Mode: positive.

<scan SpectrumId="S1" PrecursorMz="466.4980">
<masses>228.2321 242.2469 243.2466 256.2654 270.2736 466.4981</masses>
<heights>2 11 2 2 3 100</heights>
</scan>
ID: Tentatively N-tetradecylheptadecanamide, CCCCCCCCCCCCCCCCC(=O)NCCCCCCCCCCCCCC or a related isomer (C31H63NO, [M+H]+). This scan alone may not settle the call. (p = 0.61). Observed at 747 s.
Structure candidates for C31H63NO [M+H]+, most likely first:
0.61 N-tetradecylheptadecanamide, CCCCCCCCCCCCCCCCC(=O)NCCCCCCCCCCCCCC
0.39 something else
Peaks:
228.2321: C14H30NO+
242.2469: C15H32NO+
466.4981: C31H64NO+ precursor

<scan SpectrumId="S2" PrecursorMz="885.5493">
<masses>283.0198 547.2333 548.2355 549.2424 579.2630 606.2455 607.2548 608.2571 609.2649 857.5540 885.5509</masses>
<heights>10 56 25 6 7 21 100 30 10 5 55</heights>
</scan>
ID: C55H73N4O6+; most likely C55H72N4O6 as [M+H]+. No structure assigned. Class: Tetrapyrroles and derivatives. (p = 0.90). Observed at 779 s.
Structure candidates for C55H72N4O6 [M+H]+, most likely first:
0.30 C=CC1=C(C)C2=NC1=CC1=NC(=C(CC)C1=CO)C=c1[nH]c3c(c1C)C(=O)C(C(=O)OC)C=3C1=NC(=C2)C(C)C1CCC(=O)OCC=C(C)CCCC(C)CCCC(C)CCCC(C)C
0.07 C=CC1=C(C)C2=NC1=CC1=NC(=CC3=NC4=C(C5=NC(=C2)C(C)C5CCC(=O)OCC=C(C)CCCC(C)CCCC(C)CCCC(C)C)C(O)(C(=O)OC)C(=O)C4=C3C)C(CC)=C1C
0.04 C=CC1=C2C=C3N=C(C=c4[nH]c5c(c4C)C(=O)C(C(=O)OC)C=5C4=NC(=CC(=N2)C1=CO)C(C)C4CCC(=O)OCC=C(C)CCCC(C)CCCC(C)CCCC(C)C)C(CC)=C3C
0.59 something else
Peaks:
547.2333: C33H31N4O4+
606.2455: C35H34N4O6+•
607.2548: C35H35N4O6+
857.5540: C54H73N4O5+
885.5509: C55H73N4O6+ precursor

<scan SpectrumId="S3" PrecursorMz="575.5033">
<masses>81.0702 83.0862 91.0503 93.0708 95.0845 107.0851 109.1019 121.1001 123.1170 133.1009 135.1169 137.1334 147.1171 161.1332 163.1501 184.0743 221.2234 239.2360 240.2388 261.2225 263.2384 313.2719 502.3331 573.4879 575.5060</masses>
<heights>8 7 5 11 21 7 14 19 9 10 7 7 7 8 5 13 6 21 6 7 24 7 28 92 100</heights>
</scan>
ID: Ion formula probably C37H67O4+. This spectrum alone may not be enough to confirm it. Observed at 794 s.

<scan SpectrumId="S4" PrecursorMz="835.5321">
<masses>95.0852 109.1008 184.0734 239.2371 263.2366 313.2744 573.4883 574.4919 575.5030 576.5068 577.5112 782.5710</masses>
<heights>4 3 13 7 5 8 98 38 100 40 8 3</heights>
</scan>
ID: C43H80O13P+; most likely C43H79O13P as [M+H]+. No structure assigned. Class: Glycerophospholipids. (p = 0.86). Observed at 793 s.
Peaks:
184.0734: C9H12O4+•
239.2371: C16H31O+
263.2366: C18H31O+
313.2744: C19H37O3+
573.4883: C37H65O4+
575.5030: C37H67O4+

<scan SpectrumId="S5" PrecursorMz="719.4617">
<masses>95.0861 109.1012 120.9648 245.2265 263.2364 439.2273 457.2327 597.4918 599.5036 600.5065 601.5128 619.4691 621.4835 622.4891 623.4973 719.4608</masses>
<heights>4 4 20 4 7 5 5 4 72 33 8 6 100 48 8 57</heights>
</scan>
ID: C39H69NaO8P+; most likely C39H69O8P as [M+Na]+. No structure assigned. Observed at 749 s.

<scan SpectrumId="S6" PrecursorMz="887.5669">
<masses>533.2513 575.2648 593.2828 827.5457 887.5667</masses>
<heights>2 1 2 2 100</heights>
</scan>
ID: C55H75N4O6+; most likely C55H74N4O6 as [M+H]+. No structure assigned. Class: Tetrapyrroles and derivatives. (p = 0.74). Observed at 746 s.
Peaks:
533.2513: C30H35N3O6+•
575.2648: C35H35N4O4+
827.5457: C53H71N4O4+
887.5667: C55H75N4O6+ precursor

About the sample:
Source given for the study: food metagenome
Acquired on: maXis
Study design: Global FoodOmics survey of grain, nut, seed and legume foods, each extracted with ethanol and profiled by untargeted LC-MS/MS. The runs compare food types; no intervention is applied.
Preparation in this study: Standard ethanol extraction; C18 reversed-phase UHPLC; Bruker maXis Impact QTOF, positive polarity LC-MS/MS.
This injection: extract: ethanol; method: C18 RP-UHPLC, positive mode, maXis Impact; material: hemp seed
Study: GFOP - Food - Plate11 grain nut
Accession: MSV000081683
